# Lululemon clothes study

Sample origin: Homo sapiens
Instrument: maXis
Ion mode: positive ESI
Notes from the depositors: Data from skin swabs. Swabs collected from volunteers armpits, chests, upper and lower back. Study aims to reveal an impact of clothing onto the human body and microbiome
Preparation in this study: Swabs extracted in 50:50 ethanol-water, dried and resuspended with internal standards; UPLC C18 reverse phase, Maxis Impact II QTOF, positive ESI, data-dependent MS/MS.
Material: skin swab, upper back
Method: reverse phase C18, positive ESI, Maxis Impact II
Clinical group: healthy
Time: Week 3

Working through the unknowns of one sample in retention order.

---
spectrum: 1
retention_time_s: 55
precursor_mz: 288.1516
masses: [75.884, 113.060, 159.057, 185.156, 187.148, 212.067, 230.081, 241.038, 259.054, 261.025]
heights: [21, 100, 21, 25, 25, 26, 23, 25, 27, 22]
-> Ion formula probably C12H22N3O5+. This ion alone may not settle the call. Some main peaks are unassigned, so the spectrum may be mixed.

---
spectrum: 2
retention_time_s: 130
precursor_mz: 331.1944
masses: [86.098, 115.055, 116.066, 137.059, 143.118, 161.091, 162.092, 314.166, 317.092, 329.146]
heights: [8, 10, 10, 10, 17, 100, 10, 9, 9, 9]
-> By mass alone: 86.098 C5H12N+. Tentative formulas, best first: C14H27N4O5+ (65% of fragment height).

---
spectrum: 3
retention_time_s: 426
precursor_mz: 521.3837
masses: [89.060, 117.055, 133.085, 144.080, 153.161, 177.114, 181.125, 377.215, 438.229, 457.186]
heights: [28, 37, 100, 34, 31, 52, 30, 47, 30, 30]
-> By mass alone: 89.060 C4H9O2+.

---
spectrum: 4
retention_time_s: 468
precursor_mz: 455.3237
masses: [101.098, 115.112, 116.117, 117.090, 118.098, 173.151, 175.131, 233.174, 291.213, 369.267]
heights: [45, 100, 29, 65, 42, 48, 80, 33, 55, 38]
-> By mass alone: 118.098 C4H12N3O+.

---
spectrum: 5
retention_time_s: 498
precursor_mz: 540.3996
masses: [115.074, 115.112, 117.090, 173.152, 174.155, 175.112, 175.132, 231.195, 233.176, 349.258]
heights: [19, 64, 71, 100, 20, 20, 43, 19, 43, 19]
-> Tentative formulas, best first: C27H59NO7P+ (92% of fragment height).
